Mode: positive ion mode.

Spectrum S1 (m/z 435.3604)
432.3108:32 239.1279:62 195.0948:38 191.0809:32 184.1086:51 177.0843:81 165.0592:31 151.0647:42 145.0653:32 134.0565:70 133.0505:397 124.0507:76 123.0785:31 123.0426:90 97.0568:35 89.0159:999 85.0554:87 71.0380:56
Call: Low-mass fragments fit 133.0505 C6H5N4+, 124.0507 C5H6N3O+. RT = 354 s

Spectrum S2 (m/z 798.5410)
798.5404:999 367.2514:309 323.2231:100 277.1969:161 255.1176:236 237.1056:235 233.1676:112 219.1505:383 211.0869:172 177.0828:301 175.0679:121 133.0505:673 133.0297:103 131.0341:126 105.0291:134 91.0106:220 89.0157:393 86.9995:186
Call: Low-mass fragments fit 133.0505 C6H5N4+, 131.0341 C5H7O4+. RT = 230 s

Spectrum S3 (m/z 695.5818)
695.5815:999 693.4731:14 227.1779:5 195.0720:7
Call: Reads as inorganic or metal-containing ion. This scan alone may not settle the call. Confidence 0.78. RT = 500 s

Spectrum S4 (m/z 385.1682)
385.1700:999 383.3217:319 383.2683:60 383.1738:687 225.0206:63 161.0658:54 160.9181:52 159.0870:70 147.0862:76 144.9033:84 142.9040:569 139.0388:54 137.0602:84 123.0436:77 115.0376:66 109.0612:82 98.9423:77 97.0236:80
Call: Low-mass fragments fit 139.0388 C7H7O3+, 137.0602 C8H9O2+, 123.0436 C7H7O2+. RT = 314 s

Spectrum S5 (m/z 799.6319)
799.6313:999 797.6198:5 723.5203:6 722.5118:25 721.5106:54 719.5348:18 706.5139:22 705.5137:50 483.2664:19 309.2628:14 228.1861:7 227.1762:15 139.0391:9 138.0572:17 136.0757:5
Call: Low-mass fragments fit 139.0391 C7H7O3+, 136.0757 C8H10NO+. RT = 412 s

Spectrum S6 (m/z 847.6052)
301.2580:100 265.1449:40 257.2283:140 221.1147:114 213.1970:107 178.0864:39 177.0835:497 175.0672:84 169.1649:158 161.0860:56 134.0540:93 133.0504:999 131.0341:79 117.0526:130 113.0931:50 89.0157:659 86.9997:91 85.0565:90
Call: Low-mass fragments fit 133.0504 C6H5N4+, 131.0341 C5H7O4+. RT = 219 s

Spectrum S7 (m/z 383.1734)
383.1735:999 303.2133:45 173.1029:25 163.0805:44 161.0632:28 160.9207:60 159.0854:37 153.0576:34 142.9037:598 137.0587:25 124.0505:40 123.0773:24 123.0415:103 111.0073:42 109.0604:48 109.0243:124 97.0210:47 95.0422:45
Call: Low-mass fragments fit 124.0505 C5H6N3O+, 111.0073 C5H3O3+. RT = 319 s

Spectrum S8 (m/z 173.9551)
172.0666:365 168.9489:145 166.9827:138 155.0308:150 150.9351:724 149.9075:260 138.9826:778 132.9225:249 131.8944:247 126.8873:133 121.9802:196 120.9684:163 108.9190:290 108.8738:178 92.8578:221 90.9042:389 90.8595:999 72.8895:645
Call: Reads as inorganic or metal-containing ion. Confidence 0.80. RT = 586 s

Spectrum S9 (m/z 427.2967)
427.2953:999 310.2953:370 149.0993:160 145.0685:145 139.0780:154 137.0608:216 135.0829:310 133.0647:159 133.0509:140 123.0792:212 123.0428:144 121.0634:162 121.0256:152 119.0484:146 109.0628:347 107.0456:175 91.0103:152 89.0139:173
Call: Low-mass fragments fit 133.0509 C6H5N4+. RT = 212 s

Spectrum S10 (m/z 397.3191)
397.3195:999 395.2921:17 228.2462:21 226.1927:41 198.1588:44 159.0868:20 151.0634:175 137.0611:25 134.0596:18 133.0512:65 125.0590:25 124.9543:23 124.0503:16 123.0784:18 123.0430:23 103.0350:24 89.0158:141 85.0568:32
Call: Low-mass fragments fit 134.0596 C8H8NO+, 133.0512 C6H5N4+, 124.0503 C5H6N3O+. RT = 258 s

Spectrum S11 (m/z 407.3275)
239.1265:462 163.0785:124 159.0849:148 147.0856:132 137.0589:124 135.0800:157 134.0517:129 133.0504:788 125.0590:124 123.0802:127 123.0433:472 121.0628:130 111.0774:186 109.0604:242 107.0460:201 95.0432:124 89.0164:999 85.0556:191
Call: Low-mass fragments fit 135.0800 C9H11O+, 133.0504 C6H5N4+, 123.0802 C8H11O+. RT = 218 s

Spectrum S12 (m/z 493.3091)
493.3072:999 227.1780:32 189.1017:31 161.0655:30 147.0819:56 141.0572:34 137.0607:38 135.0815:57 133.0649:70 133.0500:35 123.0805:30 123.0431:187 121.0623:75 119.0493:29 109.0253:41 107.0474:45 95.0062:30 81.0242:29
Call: Low-mass fragments fit 133.0500 C5H9O4+, 123.0805 C8H11O+. RT = 212 s

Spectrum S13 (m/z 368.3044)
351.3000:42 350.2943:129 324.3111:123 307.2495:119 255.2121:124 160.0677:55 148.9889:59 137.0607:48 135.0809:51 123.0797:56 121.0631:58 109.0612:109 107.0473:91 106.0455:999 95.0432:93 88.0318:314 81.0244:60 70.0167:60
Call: Mass differences fit H2O to 350.2943. Low-mass fragments fit 135.0809 C9H11O+. RT = 217 s

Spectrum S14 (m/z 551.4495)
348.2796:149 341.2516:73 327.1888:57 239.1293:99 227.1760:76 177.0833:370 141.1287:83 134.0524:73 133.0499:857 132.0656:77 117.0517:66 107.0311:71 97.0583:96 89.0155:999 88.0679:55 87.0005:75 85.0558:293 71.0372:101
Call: Low-mass fragments fit 133.0499 C5H9O4+, 132.0656 C5H10NO3+. RT = 256 s

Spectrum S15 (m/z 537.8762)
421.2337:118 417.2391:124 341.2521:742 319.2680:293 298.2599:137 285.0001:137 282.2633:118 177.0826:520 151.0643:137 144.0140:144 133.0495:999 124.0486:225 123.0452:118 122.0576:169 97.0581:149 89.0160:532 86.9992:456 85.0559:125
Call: Low-mass fragments fit 133.0495 C5H9O4+. RT = 248 s

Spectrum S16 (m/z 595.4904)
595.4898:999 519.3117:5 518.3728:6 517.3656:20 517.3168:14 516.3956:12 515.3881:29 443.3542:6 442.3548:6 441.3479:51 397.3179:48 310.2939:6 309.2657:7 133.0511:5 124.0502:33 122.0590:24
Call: Low-mass fragments fit 133.0511 C6H5N4+, 124.0502 C5H6N3O+. RT = 387 s

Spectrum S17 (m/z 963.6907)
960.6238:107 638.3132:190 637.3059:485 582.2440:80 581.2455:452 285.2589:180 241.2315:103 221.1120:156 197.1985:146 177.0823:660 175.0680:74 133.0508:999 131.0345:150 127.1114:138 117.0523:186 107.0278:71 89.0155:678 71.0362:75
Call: Low-mass fragments fit 133.0508 C6H5N4+, 127.1114 C8H15O+. RT = 233 s

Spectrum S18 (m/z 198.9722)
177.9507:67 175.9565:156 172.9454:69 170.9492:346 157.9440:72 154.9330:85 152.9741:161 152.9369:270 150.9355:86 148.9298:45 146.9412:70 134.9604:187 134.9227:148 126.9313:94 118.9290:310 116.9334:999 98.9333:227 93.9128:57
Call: Reads as inorganic or metal-containing ion. Confidence 0.80. RT = 538 s

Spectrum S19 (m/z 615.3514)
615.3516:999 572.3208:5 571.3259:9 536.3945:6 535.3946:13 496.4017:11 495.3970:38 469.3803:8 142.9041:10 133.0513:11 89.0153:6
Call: Mass differences fit SO3 to 535.3946. Low-mass fragments fit 133.0513 C6H5N4+. RT = 432 s

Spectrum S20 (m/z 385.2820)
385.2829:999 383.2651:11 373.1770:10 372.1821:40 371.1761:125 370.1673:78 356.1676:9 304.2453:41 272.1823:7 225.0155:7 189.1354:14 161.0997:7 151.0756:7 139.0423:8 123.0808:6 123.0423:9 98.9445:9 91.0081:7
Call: Low-mass fragments fit 151.0756 C9H11O2+, 123.0808 C8H11O+. RT = 263 s

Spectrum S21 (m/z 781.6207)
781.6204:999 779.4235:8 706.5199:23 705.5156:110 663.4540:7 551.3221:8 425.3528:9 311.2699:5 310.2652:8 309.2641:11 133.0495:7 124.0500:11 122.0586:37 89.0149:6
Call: Low-mass fragments fit 133.0495 C5H9O4+, 124.0500 C5H6N3O+. RT = 420 s

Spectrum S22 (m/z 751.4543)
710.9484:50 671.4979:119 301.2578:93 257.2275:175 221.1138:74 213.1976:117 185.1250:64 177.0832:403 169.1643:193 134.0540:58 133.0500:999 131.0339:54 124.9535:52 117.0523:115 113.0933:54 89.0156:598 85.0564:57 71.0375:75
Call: Mass differences fit SO3 to 671.4979. Low-mass fragments fit 131.0339 C5H7O4+. RT = 305 s

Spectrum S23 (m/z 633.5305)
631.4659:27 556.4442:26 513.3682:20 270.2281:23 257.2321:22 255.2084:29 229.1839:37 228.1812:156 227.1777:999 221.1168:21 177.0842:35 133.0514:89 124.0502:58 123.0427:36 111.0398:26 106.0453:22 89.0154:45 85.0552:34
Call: Low-mass fragments fit 133.0514 C6H5N4+, 124.0502 C5H6N3O+. RT = 332 s

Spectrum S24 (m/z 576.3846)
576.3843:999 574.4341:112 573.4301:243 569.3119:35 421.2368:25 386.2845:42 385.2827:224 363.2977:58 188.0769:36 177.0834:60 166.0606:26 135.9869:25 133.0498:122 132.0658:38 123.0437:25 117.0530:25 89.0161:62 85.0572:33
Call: Low-mass fragments fit 166.0606 C7H8N3O2+, 133.0498 C5H9O4+, 132.0658 C5H10NO3+, 123.0437 C7H7O2+. RT = 267 s

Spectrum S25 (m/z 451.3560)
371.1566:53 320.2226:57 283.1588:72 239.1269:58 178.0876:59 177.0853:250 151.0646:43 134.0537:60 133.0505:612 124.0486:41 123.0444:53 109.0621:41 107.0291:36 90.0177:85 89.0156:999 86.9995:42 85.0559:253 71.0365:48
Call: Low-mass fragments fit 133.0505 C6H5N4+, 123.0444 C7H7O2+. RT = 289 s

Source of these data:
Species: Pseudo-nitzschia multistriata
Instrument: impact HD
Preparation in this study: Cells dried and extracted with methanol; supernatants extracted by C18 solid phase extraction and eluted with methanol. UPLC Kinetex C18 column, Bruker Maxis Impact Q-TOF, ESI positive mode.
This injection: material: culture supernatant (exometabolome); extract: methanol; C18 solid phase extraction
Data set: Pseudo-nitzschia multistriata
Accession: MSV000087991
